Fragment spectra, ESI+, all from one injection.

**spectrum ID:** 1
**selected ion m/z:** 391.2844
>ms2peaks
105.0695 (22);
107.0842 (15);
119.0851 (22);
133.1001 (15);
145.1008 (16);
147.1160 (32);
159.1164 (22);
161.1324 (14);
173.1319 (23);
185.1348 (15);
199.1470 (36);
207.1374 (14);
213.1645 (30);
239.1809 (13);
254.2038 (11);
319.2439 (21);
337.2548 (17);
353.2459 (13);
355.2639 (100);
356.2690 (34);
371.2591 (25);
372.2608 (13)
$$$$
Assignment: C24H39O4+; most likely C24H38O4 as [M+H]+. No structure assigned. RT 4.6 min.

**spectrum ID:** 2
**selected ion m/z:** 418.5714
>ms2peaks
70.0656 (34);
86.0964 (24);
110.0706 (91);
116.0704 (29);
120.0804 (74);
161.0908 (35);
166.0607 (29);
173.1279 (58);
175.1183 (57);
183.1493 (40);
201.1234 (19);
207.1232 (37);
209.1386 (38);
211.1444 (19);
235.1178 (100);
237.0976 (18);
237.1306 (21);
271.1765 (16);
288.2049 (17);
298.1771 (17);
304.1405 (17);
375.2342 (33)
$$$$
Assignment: Small ions: 173.1279 C8H17N2O2+, 120.0804 C8H10N+, 116.0704 C5H10NO2+, 110.0706 C5H8N3+, 86.0964 C5H12N+. No formula scored well. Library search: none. RT 3.5 min.

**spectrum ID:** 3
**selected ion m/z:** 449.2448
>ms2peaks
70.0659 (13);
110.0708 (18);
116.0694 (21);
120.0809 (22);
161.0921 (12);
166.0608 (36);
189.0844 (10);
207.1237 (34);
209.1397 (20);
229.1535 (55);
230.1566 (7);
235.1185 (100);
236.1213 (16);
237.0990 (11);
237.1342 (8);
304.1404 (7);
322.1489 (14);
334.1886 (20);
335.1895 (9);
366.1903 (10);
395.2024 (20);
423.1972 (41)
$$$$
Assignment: Likely magnesium adduct ion: MgC17H37N4O8+. RT 3.5 min.

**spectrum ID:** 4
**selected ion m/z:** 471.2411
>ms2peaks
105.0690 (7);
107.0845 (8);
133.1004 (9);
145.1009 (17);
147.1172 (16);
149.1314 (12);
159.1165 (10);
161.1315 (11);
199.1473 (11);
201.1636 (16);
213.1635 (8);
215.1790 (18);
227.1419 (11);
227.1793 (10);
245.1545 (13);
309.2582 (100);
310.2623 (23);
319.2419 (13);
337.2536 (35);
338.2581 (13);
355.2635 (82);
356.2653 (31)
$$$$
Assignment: C24H39O7S+; most likely C24H38O7S as [M+H]+. No structure assigned. RT 4.9 min.

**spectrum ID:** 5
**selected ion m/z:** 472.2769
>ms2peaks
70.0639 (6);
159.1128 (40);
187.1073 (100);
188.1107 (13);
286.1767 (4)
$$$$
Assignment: Ion formula probably C21H38N5O7+. RT 2.4 min.
Assigned peaks: 159.1128: C7H15N2O2+; 187.1073: C8H15N2O3+

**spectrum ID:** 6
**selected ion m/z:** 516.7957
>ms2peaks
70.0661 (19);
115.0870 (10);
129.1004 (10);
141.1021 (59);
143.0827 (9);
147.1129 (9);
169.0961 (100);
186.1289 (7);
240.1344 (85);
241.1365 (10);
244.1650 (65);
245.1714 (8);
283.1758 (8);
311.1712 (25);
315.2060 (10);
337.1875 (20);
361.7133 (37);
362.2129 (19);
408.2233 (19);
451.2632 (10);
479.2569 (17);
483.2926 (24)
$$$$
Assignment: Small ions: 147.1129 C6H15N2O2+, 141.1021 C7H13N2O+. No formula scored well. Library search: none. RT 2.5 min.

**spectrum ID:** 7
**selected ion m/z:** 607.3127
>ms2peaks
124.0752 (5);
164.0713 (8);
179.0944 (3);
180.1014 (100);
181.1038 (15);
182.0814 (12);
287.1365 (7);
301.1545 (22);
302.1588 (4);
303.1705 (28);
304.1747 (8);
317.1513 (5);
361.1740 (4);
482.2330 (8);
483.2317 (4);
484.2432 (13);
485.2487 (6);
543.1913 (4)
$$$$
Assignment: C33H43N4O7+; most likely C33H42N4O7 as [M+H]+. No structure assigned. RT 4.5 min.
Assigned peaks: 124.0752: C7H10NO+; 180.1014: C10H14NO2+; 182.0814: C9H12NO3+; 301.1545: C17H21N2O3+; 303.1705: C17H23N2O3+; 482.2330: C31H32NO4+; 484.2432: C26H34N3O6+

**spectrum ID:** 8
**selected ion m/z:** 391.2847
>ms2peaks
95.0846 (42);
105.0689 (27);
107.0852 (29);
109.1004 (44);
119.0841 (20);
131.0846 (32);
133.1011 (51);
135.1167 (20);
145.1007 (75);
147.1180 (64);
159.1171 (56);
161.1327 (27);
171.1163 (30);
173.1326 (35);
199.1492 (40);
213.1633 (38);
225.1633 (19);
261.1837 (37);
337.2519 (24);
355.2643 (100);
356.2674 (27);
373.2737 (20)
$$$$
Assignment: Ion formula C24H39O4+; adduct and structure open. Likely class: Steroids and steroid derivatives. RT 4.1 min.
Assigned peaks: 95.0846: C7H11+; 105.0689: C8H9+; 107.0852: C8H11+; 109.1004: C8H13+; 131.0846: C10H11+; 133.1011: C10H13+; 135.1167: C10H15+; 145.1007: C11H13+; 159.1171: C12H15+; 161.1327: C12H17+; 171.1163: C13H15+; 173.1326: C13H17+; 213.1633: C16H21+; 261.1837: C17H25O2+; 337.2519: C24H33O+; 373.2737: C24H37O3+

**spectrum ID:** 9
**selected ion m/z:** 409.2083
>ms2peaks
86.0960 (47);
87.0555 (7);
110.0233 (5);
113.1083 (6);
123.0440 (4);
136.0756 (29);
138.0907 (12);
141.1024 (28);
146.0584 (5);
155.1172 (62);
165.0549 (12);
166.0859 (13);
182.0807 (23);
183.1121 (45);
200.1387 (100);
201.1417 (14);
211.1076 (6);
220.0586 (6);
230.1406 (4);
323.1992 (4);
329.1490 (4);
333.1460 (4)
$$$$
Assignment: [M+H]+ of C19H28N4O6; a weak lead is Asn-Leu-Tyr, CC(C)CC(NC(=O)C(N)CC(N)=O)C(=O)NC(Cc1ccc(O)cc1)C(=O)O or something close to it. Likely class: Polypeptides. RT 2.5 min.
Possible structures for C19H28N4O6 [M+H]+ (probability): Asn-Leu-Tyr, CC(C)CC(NC(=O)C(N)CC(N)=O)C(=O)NC(Cc1ccc(O)cc1)C(=O)O: 42%; Asn-Ile-Tyr, CCC(C)C(NC(=O)C(N)CC(N)=O)C(=O)NC(Cc1ccc(O)cc1)C(=O)O: 10%; not listed: 48%
Assigned peaks: 86.0960: C5H12N+; 87.0555: C3H7N2O+; 110.0233: C5H4NO2+; 136.0756: C8H10NO+; 138.0907: C8H12NO+; 141.1024: C7H13N2O+; 155.1172: C8H15N2O+; 165.0549: C9H9O3+; 166.0859: C9H12NO2+; 182.0807: C9H12NO3+; 183.1121: C9H15N2O2+; 200.1387: C9H18N3O2+; 211.1076: C10H15N2O3+

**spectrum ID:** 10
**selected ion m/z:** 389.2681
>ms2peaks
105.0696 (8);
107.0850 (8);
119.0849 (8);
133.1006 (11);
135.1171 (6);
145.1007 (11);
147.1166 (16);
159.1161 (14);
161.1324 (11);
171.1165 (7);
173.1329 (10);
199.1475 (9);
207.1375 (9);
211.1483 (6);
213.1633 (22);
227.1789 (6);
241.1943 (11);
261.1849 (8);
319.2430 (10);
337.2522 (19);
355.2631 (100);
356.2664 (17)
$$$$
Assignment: Ion formula C24H37O4+; adduct and structure open. RT 4.5 min.

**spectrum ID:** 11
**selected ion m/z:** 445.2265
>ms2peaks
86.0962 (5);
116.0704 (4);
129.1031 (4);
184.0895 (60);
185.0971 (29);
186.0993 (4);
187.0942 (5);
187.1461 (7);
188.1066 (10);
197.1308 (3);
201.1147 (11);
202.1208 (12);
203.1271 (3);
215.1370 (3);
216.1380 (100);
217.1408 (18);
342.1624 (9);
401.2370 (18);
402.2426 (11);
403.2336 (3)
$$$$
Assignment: Precursor loses CO2 to 401.2370. Formula candidates: C23H33N4O3S+ (78% of fragment height). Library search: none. RT 3.2 min.

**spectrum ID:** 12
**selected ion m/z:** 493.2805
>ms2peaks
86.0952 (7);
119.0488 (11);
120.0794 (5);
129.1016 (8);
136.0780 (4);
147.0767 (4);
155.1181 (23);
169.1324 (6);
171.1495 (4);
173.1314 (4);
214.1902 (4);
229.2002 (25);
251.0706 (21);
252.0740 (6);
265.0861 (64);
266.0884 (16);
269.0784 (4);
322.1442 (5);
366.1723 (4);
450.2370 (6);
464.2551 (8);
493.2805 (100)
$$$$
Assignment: [M+H]+ of C28H36N4O4; a weak lead is O=C1CC2NCCCNCCCCN(CCCN1)C(=O)C1c3c(cccc32)OC1c1ccc(O)cc1 or something close to it. RT 3.0 min.
Possible structures for C28H36N4O4 [M+H]+ (probability): O=C1C2c3cc(ccc3OC2c2ccc(O)cc2)C2CC(O)=NCCCN1CCCCNCCCN2: 27%; O=C1CC2NCCCNCCCCN(CCCN1)C(=O)C=Cc1ccc(O)c(c1)Oc1ccc2cc1: 15%; O=C1CC2NCCCNCCCCN(CCCN1)C(=O)C1c3c(cccc32)OC1c1ccc(O)cc1: 14%; not listed: 44%
Assigned peaks: 119.0488: C8H7O+; 129.1016: C6H13N2O+; 147.0767: C5H11N2O3+; 155.1181: C8H15N2O+; 169.1324: C9H17N2O+; 171.1495: C9H19N2O+; 173.1314: C13H17+; 214.1902: C11H24N3O+; 251.0706: C16H11O3+; 265.0861: C17H13O3+; 322.1442: C20H20NO3+; 450.2370: C26H32N3O4+; 464.2551: C27H34N3O4+; 493.2805: precursor

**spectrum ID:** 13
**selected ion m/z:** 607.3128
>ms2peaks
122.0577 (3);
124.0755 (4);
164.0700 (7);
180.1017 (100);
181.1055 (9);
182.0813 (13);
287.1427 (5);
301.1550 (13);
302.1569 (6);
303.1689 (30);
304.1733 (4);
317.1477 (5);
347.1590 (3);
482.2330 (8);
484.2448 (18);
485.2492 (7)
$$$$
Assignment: Ion formula probably C33H43N4O7+. RT 4.5 min.
Assigned peaks: 164.0700: C9H10NO2+; 180.1017: C10H14NO2+; 182.0813: C9H12NO3+; 287.1427: C21H19O+; 301.1550: C17H21N2O3+; 303.1689: C17H23N2O3+; 317.1477: C17H21N2O4+; 482.2330: C31H32NO4+

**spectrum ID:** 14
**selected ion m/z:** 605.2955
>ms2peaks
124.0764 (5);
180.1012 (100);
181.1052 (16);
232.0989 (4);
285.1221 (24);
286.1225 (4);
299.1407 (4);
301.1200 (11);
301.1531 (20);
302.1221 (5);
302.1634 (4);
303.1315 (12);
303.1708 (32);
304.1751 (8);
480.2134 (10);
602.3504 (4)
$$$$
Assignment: C33H41N4O7+; most likely C33H40N4O7 as [M+H]+. No structure assigned. Likely class: Tetrapyrroles and derivatives. RT 4.6 min.
Assigned peaks: 180.1012: C10H14NO2+; 285.1221: C16H17N2O3+; 301.1200: C19H15N3O+•; 301.1531: C17H21N2O3+; 302.1634: C20H20N3+; 303.1315: C13H21NO7+•

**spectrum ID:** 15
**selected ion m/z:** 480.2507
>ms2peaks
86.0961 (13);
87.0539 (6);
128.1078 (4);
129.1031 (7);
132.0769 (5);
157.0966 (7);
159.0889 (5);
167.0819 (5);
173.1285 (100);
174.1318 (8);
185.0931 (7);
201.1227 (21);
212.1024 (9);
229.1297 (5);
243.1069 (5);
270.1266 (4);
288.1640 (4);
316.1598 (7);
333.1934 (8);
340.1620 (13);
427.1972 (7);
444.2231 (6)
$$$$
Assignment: Small ions: 157.0966 C7H13N2O2+, 86.0961 C5H12N+. No formula scored well. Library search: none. RT 2.8 min.

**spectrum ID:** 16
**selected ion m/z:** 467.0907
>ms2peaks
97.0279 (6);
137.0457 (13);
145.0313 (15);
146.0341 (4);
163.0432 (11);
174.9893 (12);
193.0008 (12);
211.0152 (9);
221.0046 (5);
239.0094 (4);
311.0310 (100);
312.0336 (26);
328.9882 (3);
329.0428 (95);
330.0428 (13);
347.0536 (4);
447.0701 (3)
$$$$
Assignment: Small ions: 137.0457 C5H5N4O+, 97.0279 C5H5O2+. No formula scored well. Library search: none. RT 1.4 min.

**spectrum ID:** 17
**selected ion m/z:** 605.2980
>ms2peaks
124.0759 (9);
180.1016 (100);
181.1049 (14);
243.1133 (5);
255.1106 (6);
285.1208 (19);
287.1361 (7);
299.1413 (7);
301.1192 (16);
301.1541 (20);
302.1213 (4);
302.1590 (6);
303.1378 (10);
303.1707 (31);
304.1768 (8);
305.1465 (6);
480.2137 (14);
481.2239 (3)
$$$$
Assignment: C33H41N4O7+; most likely C33H40N4O7 as [M+H]+. No structure assigned. Likely class: Tetrapyrroles and derivatives. RT 4.6 min.
Assigned peaks: 124.0759: C7H10NO+; 180.1016: C10H14NO2+; 285.1208: C13H19NO6+•; 299.1413: C22H19O+; 301.1192: C19H15N3O+•; 301.1541: C17H21N2O3+; 303.1378: C21H19O2+; 303.1707: C17H23N2O3+

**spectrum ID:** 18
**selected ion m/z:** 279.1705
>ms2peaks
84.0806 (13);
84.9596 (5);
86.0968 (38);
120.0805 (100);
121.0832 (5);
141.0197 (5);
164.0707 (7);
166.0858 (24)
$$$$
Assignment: [M+H]+ of C15H22N2O3; a weak lead is H-Phe-Leu-OH, CC(C)CC(NC(=O)C(N)Cc1ccccc1)C(=O)O or something close to it. Likely class: Carboxylic acids and derivatives. RT 3.0 min.
Assigned peaks: 84.0806: C5H10N+; 86.0968: C5H12N+; 120.0805: C8H10N+; 164.0707: C9H10NO2+; 166.0858: C9H12NO2+

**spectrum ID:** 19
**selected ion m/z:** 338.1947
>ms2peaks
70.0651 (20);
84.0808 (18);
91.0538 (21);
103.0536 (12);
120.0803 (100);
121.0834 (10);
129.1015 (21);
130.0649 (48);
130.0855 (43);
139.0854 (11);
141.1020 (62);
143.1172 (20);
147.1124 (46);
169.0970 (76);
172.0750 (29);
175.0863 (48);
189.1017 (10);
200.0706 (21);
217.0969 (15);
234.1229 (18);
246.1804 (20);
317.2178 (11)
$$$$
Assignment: Ion formula probably C16H29NNaO5+. Another ion of the same compound would help confirm this. RT 2.7 min.

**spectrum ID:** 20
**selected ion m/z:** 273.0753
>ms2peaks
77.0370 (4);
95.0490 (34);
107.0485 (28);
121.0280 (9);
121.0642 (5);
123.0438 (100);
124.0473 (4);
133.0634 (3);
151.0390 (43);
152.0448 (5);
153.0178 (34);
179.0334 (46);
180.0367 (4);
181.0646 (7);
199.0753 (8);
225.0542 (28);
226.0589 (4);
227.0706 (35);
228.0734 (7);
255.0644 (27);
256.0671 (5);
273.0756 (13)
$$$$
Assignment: [M+H]+ of C15H12O5; best candidate, uncertain: BIDD:ER0071, O=C1c2c(O)cc(O)cc2OCC1c1ccc(O)cc1. Likely class: Isoflavonoids. RT 4.2 min.
Possible structures for C15H12O5 [M+H]+ (probability): BIDD:ER0071, O=C1c2c(O)cc(O)cc2OCC1c1ccc(O)cc1: 51%; 6-Hydroxydihydrodaidzein, O=C1c2cc(O)c(O)cc2OCC1c1ccc(O)cc1: 18%; 8-Hydroxydihydrodaidzein, O=C1c2ccc(O)c(O)c2OCC1c1ccc(O)cc1: 5%; 7,8-dihydroxy-3-(4-hydroxyphenyl)-3,4-dihydrochromen-2-one, O=C1Oc2c(ccc(O)c2O)CC1c1ccc(O)cc1: 4%; not listed: 22%
Assigned peaks: 95.0490: C6H7O+; 107.0485: C7H7O+; 121.0280: C7H5O2+; 121.0642: C8H9O+; 123.0438: C7H7O2+; 151.0390: C8H7O3+; 153.0178: C7H5O4+; 179.0334: C9H7O4+; 181.0646: C13H9O+; 199.0753: C13H11O2+; 225.0542: C14H9O3+; 227.0706: C14H11O3+; 255.0644: C15H11O4+; 273.0756: precursor

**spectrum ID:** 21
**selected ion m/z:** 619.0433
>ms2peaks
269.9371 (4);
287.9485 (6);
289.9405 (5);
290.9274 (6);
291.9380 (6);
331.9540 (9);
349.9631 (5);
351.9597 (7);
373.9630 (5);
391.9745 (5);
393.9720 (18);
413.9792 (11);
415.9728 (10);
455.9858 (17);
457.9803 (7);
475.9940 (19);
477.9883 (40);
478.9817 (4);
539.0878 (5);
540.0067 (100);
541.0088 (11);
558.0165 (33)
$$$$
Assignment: Reads as inorganic or metal-containing ion. RT 3.9 min.

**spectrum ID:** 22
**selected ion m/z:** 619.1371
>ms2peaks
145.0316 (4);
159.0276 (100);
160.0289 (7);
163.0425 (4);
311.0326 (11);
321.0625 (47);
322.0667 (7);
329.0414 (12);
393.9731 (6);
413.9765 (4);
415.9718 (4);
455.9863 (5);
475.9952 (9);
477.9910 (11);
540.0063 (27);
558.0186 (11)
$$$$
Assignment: Ion formula probably C22H28N8NaO8S2+. RT 1.4 min.
Possible structures for C11H14N4O4S [2M+Na]+ (probability): 5'-Methylthioinosine, CSCC1OC(n2cnc3c(=O)[nH]cnc32)C(O)C1O: 30%; CC1(n2cnc3c(=O)[nH]cnc32)OC(CO)C(O)C1S: 11%; CSC1C(O)C(CO)OC1n1cnc2c(=O)[nH]cnc21: 8%; CC(O)C1OC(n2cnc3c(=O)[nH]cnc32)C(S)C1O: 4%; not listed: 47%
Assigned peaks: 413.9765: C10H9N5NaO8S2+

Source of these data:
Sample origin: Acinonyx jubatus
MS platform: maXis
Method: C18 UHPLC, maXis Q-TOF, positive mode
Treatment: beef-only diet
Extract: 50% methanol
Material: feces
Study: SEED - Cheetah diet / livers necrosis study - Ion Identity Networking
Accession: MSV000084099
